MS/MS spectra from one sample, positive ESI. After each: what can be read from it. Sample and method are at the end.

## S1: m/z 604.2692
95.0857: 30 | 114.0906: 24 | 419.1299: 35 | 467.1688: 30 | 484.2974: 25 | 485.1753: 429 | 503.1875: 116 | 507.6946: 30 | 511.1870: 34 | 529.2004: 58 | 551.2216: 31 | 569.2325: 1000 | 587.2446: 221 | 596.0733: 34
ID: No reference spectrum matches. Candidate ion formulas, none certain: C30H42N3O8S+ (score 0.31, explains 92%); C38H38NO6+ (score 0.09, explains 88%). Mass differences fit NH3 to 587.2446, H2O + NH3 to 569.2325. Eluted at 5.1 min.

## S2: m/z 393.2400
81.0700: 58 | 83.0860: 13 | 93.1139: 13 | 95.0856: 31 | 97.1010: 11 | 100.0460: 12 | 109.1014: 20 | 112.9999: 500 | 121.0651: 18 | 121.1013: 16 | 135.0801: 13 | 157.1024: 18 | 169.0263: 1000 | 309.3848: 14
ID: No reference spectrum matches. Candidate ion formulas, none certain: C19H38O6P+ (score 0.51, explains 90%); C24H34NaO3+ (score 0.09, explains 90%). If right, neutral C19H37O6P, [M+H]+. By mass alone: 81.0700 C6H9+. Eluted at 5.2 min.

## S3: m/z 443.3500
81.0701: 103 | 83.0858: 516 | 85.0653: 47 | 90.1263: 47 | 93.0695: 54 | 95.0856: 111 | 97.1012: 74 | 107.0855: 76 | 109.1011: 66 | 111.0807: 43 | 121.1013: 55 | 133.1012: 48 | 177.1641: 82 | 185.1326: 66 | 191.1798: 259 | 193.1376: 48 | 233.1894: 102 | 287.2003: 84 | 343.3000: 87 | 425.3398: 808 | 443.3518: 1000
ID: Tentative composition C29H47O3+. This spectrum alone may not be enough to confirm it. Eluted at 6.0 min.
Possible structures for C29H46O3 [M+H]+ (probability): Nandrolone undecanoate, CCCCCCCCCCC(=O)OC1CCC2C3CCC4=CC(=O)CCC4C3CCC12C 20%; not listed 80%

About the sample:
Species: Cucumis melo
Acquired on: Q Exactive
This injection: treatment: Pseudomonas 1606; material: root
Project: bacterized plants
